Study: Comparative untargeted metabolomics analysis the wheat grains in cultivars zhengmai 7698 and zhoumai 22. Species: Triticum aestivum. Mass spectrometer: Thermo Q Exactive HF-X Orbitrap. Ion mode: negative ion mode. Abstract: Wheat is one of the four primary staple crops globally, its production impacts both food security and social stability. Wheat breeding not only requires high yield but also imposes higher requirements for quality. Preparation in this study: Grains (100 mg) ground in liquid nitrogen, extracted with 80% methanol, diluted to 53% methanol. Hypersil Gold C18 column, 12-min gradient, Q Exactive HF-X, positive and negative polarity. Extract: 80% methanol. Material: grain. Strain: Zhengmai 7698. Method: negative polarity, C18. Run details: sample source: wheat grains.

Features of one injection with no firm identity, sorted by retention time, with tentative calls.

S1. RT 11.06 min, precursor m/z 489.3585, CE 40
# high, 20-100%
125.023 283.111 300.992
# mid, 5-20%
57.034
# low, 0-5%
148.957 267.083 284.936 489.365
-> Best ion formula, uncertain: C30H49O5-. Much of the strong signal is not assigned to this ion. The spectrum may be mixed.

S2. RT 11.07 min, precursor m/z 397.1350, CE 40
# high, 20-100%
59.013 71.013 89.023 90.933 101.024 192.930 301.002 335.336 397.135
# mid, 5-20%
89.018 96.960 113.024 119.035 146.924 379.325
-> Formula: undetermined. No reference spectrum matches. The spectrum may be mixed.

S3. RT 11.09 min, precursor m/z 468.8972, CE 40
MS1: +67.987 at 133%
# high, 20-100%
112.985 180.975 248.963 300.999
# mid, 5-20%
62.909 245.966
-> Likely inorganic or metal-containing ion.

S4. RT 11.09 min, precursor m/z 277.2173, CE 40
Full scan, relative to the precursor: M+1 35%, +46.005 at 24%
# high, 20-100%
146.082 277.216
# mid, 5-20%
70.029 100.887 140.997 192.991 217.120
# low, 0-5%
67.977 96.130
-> Best ion formula, uncertain: C18H29O2-.

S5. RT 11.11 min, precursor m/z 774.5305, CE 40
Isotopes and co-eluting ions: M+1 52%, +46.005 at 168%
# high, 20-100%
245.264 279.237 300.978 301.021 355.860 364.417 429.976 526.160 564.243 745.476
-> Best ion formula, uncertain: C41H77NO10P-. Much of the strong signal is not assigned to this ion.

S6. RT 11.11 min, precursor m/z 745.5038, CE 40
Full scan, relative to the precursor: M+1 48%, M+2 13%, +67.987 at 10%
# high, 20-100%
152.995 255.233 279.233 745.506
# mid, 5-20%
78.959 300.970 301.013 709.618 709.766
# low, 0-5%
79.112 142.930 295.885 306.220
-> The ion is C40H74O10P-. This scan alone may not settle the call.

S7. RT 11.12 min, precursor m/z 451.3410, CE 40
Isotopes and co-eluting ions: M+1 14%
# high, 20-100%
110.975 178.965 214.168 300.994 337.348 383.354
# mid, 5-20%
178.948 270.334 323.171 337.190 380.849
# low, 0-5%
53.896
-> Best ion formula, uncertain: C25H48NaO5-. Another ion of the same compound would help confirm this.

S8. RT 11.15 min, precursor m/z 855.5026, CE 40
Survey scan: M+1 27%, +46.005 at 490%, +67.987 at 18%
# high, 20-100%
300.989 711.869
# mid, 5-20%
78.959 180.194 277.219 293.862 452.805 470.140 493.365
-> Likely formula C45H77O13P ([M-H]-, ion C45H76O13P-). Likely class: Glycerophospholipids. This scan alone may not settle the call.
Fragment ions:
78.959 = O3P-
493.365 = C33H49O3-
